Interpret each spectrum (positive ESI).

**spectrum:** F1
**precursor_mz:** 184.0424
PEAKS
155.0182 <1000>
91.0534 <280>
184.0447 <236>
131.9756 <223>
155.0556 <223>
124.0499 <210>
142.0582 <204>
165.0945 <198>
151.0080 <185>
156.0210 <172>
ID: Tentative composition C8H10NO2S+. Much of the strong signal is not assigned to this ion. Eluted at 268 s.

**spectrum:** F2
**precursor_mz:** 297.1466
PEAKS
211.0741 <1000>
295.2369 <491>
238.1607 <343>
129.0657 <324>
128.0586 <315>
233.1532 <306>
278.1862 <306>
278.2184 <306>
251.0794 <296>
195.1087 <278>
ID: Tentative composition C19H21O3+. A better scan would help confirm this. Much of the strong signal is not assigned to this ion. Eluted at 275 s.

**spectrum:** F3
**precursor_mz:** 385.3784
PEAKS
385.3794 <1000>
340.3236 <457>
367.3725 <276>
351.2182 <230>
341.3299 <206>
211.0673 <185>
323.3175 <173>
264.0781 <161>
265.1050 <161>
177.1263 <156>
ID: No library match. No confident formula. Neutral losses: C2H7N to 340.3236. Eluted at 293 s.

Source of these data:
Sample origin: Homo sapiens
MS platform: maXis
Preparation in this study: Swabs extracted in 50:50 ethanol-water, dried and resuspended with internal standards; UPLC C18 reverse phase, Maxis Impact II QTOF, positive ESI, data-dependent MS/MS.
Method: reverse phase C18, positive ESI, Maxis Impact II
Clinical group: healthy
Time: Week 8
Material: skin swab, chest
Study: Lululemon clothes study
Tags: clothes, beauty
Accession: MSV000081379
